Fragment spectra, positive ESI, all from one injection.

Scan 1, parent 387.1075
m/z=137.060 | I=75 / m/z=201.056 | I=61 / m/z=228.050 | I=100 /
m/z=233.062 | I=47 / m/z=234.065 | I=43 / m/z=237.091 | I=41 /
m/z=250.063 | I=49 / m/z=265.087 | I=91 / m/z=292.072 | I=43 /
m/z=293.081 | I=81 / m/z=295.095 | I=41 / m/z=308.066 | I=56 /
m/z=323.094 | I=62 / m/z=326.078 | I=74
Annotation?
Precursor loses CH2O2 + H2O to 323.094. Likely formula C20H18O8 ([M+H]+, ion C20H19O8+). Estimated probability 0.80. tR 4.2 min.
Structure candidates for C20H18O8 [M+H]+, most likely first: DCA-CC, COc1cc(C2Oc3c(OC)cc(C=CC(=O)O)cc3C2C(=O)O)ccc1O 37%; 8,5'-Diferulic acid, COc1cc(C=C(C(=O)O)c2cc(C=CC(=O)O)cc(OC)c2O)ccc1O 13%; COc1cc(C=C(C(=O)O)C(=Cc2ccc(O)c(OC)c2)C(=O)O)ccc1O 8%; not listed 42%

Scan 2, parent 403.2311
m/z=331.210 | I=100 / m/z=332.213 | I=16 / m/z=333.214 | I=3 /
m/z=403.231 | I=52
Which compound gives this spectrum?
Likely formula C18H36O8 ([M+Na]+, ion C18H36NaO8+). Estimated probability 0.85. tR 4.2 min.
Structure candidates for C18H36O8 [M+Na]+, most likely first: CC(O)COC(C)COC(C)COC(C)COC(C)COCCC(=O)O 30%; CCC(C)COCCOCCOCCOCCOCCOCCC(=O)O 12%; CC(O)COC(C)COC(C)COC(C)COC(C)COC(C)C(=O)O (in silico) 3%; not listed 55%

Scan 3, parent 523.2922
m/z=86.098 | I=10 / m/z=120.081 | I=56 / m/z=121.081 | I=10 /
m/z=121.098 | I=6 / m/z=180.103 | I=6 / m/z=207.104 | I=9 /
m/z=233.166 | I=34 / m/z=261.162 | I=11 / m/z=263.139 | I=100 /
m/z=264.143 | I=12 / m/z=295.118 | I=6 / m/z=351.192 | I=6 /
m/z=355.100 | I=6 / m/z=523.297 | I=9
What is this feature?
Likely formula C29H38N4O5 ([M+H]+, ion C29H39N4O5+). This scan alone may not settle the call. Estimated probability 0.92. tR 4.1 min.
Structure candidates for C29H38N4O5 [M+H]+, most likely first: CCC(C)C(NC(=O)C(N)Cc1ccccc1)C(=O)N1CCCC1C(=O)NC(Cc1ccccc1)C(=O)O (in silico) 9%; CC(C)CC(NC(=O)C(N)Cc1ccccc1)C(=O)N1CCCC1C(=O)NC(Cc1ccccc1)C(=O)O (in silico) 8%; not listed 83%

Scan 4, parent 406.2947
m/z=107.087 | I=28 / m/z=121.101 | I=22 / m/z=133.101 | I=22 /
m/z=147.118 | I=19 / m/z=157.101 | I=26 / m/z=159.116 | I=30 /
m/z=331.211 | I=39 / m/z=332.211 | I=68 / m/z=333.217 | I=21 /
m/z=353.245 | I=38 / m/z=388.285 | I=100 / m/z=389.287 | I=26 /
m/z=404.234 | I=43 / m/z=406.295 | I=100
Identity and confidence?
Precursor loses H2O to 388.285. Ion formula probably C24H40NO4+. Estimated probability 0.86. tR 4.2 min.

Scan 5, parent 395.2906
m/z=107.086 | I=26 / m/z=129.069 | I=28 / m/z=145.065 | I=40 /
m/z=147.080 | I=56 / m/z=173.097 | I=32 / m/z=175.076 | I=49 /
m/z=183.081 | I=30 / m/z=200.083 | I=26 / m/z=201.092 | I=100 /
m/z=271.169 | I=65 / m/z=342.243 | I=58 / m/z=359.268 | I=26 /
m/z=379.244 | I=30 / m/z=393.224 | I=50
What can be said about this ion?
Precursor loses 2 H2O to 359.268. Low-mass fragments fit 107.086 C8H11+. Formula candidates: C22H39N2O4+ 0.33. tR 4.1 min.

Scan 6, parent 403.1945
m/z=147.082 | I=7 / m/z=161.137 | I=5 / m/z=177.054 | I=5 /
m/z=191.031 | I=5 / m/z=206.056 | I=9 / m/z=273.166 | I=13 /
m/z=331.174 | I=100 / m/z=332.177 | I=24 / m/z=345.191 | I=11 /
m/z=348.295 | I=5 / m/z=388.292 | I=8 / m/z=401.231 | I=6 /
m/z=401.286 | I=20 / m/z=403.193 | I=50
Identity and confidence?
Likely formula C17H32O9 ([M+Na]+, ion C17H32NaO9+). This scan alone may not settle the call. Estimated probability 0.77. tR 4.1 min.
Structure candidates for C17H32O9 [M+Na]+, most likely first: C=CCOCCOCCOCCOCCOCCOCCOCC(=O)O 17%; C=COCCOCCOCCOCCOCCOCCOCCC(=O)O 11%; C=CC(=O)OCCOCCOCCOCCOCCOCCOCCO 3%; not listed 69%

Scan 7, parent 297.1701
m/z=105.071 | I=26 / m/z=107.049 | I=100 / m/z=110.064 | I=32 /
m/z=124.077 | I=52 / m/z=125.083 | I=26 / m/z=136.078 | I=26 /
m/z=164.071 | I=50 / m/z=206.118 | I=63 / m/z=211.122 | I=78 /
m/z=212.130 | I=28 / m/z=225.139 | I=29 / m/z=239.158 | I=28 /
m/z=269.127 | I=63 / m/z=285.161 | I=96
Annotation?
Low-mass fragments fit 124.077 C7H10NO+, 105.071 C8H9+. tR 4.2 min.

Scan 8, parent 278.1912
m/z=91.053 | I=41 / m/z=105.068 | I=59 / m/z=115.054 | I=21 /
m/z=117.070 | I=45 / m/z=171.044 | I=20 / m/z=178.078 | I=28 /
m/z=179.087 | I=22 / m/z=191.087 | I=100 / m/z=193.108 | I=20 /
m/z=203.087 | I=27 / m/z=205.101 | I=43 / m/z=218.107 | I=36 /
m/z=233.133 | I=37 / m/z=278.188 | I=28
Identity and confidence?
Precursor loses C2H7N to 233.133. Ion formula C20H24N+; adduct and structure open. tR 4.2 min.

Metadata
Species: Mus musculus
Instrument: maXis
Treatment: pHMO in drinking water
Treatment stage: Treatment
Material: feces
Method: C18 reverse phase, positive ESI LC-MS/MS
Time: day of treatment: d3
